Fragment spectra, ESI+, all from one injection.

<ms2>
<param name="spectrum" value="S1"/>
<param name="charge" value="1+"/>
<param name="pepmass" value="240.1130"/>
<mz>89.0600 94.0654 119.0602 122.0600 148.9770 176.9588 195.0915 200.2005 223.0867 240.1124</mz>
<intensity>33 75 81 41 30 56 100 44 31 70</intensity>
<annotation>"" "C6H8N+" "C7H7N2+" "C7H8NO+" "" "" "C13H11N2+ loss of CH3NO" "" "C14H11N2O+ loss of NH3" "C14H14N3O+ precursor"</annotation>
</ms2>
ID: C14H14N3O+; most likely C14H13N3O as [M+H]+. No structure assigned. Confidence 0.77. RT = 2142 s

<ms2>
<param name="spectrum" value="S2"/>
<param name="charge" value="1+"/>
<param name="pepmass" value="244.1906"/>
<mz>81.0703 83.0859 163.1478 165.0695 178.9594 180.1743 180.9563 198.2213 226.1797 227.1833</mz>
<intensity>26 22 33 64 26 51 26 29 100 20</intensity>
<annotation>"C6H9+" "C6H11+" "C12H19+ loss of CH7NO3" "" "" "C12H22N+ loss of CH2O2 + H2O" "" "" "C13H24NO2+ loss of H2O" ""</annotation>
</ms2>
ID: C13H26NO3+; most likely C13H25NO3 as [M+H]+. No structure assigned. Confidence 0.85. RT = 2142 s.
Structure candidates for C13H25NO3 [M+H]+, most likely first: 0.43 N-Undecanoylglycine, CCCCCCCCCCC(=O)NCC(=O)O; 0.57 not listed

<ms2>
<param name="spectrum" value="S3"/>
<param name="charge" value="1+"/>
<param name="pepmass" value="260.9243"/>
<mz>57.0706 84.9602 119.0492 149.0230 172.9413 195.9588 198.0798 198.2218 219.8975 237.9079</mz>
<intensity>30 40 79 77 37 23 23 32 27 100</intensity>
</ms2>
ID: No formula scored well. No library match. RT = 2143 s

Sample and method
Organism or sample type: Nelumbo nucifera
Instrument: Q Exactive
Study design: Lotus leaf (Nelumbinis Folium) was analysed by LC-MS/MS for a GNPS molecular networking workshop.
Material: leaf
Method: Q Exactive
Title: Workshop molecular network
Accession: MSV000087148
